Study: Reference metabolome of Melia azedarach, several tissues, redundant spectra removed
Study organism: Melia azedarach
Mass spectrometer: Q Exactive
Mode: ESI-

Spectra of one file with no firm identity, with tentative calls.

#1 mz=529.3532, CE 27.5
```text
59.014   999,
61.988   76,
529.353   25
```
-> Best ion formula, uncertain: C32H49O6-. (p = 0.61).
Fragment ions: 59.014 C2H3O2-; 529.353 C32H49O6- (precursor)

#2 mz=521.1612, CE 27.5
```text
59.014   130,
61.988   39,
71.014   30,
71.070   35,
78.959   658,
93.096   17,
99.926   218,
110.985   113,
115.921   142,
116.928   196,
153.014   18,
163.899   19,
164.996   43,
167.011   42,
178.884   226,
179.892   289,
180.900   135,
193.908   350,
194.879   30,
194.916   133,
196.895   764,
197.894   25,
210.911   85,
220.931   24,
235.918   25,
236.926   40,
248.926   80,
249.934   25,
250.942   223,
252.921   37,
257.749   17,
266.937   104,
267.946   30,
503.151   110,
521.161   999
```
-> Losses from the precursor: H2O to 503.151. By mass alone: 59.014 C2H3O2-.

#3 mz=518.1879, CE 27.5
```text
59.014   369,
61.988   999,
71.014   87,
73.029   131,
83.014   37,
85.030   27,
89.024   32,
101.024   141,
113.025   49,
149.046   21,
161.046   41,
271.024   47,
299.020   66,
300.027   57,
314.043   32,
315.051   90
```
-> Best ion formula, uncertain: C22H32NO13-. (p = 0.83).
Fragment ions: 59.014 C2H3O2-; 71.014 C3H3O2-; 73.029 C3H5O2-; 101.024 C4H5O3-; 113.025 C5H5O3-; 161.046 C6H9O5-

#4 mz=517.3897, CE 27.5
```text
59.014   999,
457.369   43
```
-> Composition C32H53O5-; not identified further. (p = 0.99).
Fragment ions: 59.014 C2H3O2-; 457.369 C30H49O3-

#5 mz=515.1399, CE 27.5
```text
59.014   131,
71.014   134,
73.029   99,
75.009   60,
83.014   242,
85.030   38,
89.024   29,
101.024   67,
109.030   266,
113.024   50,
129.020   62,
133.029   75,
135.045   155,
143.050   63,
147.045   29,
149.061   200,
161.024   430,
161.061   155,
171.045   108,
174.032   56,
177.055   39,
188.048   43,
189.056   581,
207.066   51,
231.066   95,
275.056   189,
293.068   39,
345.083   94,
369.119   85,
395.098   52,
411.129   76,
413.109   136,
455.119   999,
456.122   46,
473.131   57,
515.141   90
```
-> Composition C22H27O14-; not identified further. (p = 0.98).
Fragment ions: 59.014 C2H3O2-; 71.014 C3H3O2-; 73.029 C3H5O2-; 75.009 C2H3O3-; 83.014 C4H3O2-; 101.024 C4H5O3-; 109.030 C6H5O2-; 113.024 C5H5O3-; 129.020 C5H5O4-; 133.029 C8H5O2-; 135.045 C8H7O2-; 143.050 C10H7O-; 149.061 C9H9O2-; 161.024 C9H5O3-; 161.061 C10H9O2-; 171.045 C11H7O2-; 189.056 C11H9O3-; 207.066 C11H11O4-; 345.083 C14H17O10-; 395.098 C18H19O10-; 411.129 C19H23O10-; 413.109 C18H21O11-; 473.131 C20H25O13-; 515.141 C22H27O14- (precursor)

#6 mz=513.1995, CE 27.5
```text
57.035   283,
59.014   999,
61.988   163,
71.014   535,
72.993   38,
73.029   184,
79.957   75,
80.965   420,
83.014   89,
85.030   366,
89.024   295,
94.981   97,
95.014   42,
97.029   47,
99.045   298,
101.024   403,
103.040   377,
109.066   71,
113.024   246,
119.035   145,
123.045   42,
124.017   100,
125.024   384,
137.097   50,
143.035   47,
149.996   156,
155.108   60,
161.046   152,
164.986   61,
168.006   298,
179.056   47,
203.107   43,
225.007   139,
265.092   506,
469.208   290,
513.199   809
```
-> By mass alone: 125.024 C6H5O3-, 113.024 C5H5O3-, 109.066 C7H9O-, 103.040 C4H7O3-, 101.024 C4H5O3-, 99.045 C5H7O2-, 89.024 C3H5O3-, 85.030 C4H5O2-, 83.014 C4H3O2-, 73.029 C3H5O2-, 71.014 C3H3O2-, 59.014 C2H3O2-, 57.035 C3H5O-. Ranked ion formulas (unconfirmed): C25H29N4O8- (89% of fragment height).

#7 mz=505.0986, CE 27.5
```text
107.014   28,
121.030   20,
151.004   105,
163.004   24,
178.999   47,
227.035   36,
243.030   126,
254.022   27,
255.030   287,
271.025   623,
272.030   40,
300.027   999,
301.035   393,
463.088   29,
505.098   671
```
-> [M-H]- of C23H22O13; a weak lead is Quercetin-3-O-glucosyl-6''-acetate, CC(=O)OCC1OC(Oc2c(-c3ccc(O)c(O)c3)oc3cc(O)cc(O)c3c2=O)C(O)C(O)C1O or something close to it.

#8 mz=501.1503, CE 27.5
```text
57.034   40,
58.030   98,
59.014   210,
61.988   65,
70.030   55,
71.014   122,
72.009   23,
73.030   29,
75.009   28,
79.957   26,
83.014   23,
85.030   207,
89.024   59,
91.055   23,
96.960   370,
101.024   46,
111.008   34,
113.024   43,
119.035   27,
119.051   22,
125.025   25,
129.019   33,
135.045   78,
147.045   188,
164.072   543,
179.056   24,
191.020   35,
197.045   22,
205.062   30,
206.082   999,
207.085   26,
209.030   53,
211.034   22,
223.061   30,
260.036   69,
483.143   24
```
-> By mass alone: 89.024 C3H5O3-, 85.030 C4H5O2-, 71.014 C3H3O2-, 70.030 C3H4NO-, 59.014 C2H3O2-, 58.030 C2H4NO-. Ranked ion formulas (unconfirmed): C28H25N2O5S- (91% of fragment height).

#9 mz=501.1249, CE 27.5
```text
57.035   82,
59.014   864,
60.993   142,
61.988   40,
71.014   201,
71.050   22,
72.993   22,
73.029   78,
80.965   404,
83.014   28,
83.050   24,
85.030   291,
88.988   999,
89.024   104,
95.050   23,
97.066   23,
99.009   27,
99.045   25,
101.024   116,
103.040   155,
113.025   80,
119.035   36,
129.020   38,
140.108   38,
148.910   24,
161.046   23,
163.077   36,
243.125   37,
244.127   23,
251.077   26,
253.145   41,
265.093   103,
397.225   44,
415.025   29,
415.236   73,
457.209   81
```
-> Best ion formula, uncertain: C21H25O14-. (p = 0.81).
Fragment ions: 57.035 C3H5O-; 59.014 C2H3O2-; 60.993 CHO3-; 71.014 C3H3O2-; 73.029 C3H5O2-; 85.030 C4H5O2-; 88.988 C2HO4-; 89.024 C3H5O3-; 101.024 C4H5O3-; 103.040 C4H7O3-; 113.025 C5H5O3-; 253.145 C14H21O4-; 265.093 C10H17O8-

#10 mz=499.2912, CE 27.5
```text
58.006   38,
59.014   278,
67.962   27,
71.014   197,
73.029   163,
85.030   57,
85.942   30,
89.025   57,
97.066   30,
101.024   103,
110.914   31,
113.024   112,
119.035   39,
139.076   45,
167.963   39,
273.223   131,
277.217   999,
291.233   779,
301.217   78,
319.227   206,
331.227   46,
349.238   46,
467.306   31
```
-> Best ion formula, uncertain: C26H43O9-. (p = 0.54).
Fragment ions: 59.014 C2H3O2-; 71.014 C3H3O2-; 73.029 C3H5O2-; 85.030 C4H5O2-; 89.025 C3H5O3-; 101.024 C4H5O3-; 113.024 C5H5O3-; 273.223 C19H29O-; 277.217 C18H29O2-; 291.233 C19H31O2-; 301.217 C20H29O2-; 349.238 C21H33O4-

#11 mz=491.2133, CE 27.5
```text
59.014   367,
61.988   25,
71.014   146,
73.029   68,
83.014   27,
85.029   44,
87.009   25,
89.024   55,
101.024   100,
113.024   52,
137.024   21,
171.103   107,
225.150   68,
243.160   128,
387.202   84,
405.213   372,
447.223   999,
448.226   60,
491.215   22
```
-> Likely formula C22H36O12 ([M-H]-, ion C22H35O12-).

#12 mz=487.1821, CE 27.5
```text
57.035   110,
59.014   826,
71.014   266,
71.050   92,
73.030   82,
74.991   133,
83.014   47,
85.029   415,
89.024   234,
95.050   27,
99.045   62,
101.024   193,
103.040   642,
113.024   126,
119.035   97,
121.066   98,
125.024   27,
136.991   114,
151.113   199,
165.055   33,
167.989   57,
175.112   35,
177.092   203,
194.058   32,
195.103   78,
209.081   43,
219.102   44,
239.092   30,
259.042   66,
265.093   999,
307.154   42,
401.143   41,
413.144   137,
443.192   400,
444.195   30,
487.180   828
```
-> By mass alone: 151.113 C10H15O-, 121.066 C8H9O-, 113.024 C5H5O3-, 103.040 C4H7O3-, 101.024 C4H5O3-, 99.045 C5H7O2-, 89.024 C3H5O3-, 85.029 C4H5O2-, 73.030 C3H5O2-, 71.050 C4H7O-, 71.014 C3H3O2-, 59.014 C2H3O2-, 57.035 C3H5O-.

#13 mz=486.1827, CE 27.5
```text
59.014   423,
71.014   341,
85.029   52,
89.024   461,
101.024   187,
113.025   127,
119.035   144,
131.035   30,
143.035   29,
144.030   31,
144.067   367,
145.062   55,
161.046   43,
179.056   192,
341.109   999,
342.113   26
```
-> Best ion formula, uncertain: C18H32NO14-. (p = 0.51).
Fragment ions: 59.014 C2H3O2-; 71.014 C3H3O2-; 85.029 C4H5O2-; 89.024 C3H5O3-; 101.024 C4H5O3-; 113.025 C5H5O3-; 119.035 C4H7O4-; 144.067 C6H10NO3-; 161.046 C6H9O5-; 179.056 C6H11O6-

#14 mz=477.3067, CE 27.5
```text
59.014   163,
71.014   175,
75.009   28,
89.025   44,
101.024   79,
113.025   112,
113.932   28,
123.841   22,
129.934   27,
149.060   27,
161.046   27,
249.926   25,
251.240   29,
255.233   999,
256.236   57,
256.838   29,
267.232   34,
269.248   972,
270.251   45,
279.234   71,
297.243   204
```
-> Best ion formula, uncertain: C24H45O9-. (p = 0.82).
Fragment ions: 59.014 C2H3O2-; 71.014 C3H3O2-; 89.025 C3H5O3-; 101.024 C4H5O3-; 113.025 C5H5O3-; 255.233 C16H31O2-; 279.234 C18H31O2-

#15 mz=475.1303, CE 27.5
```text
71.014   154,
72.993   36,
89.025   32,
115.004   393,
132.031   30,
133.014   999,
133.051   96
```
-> Best ion formula, uncertain: C16H27O16-. (p = 0.51).
Fragment ions: 71.014 C3H3O2-; 115.004 C4H3O4-; 133.014 C4H5O5-; 133.051 C5H9O4-
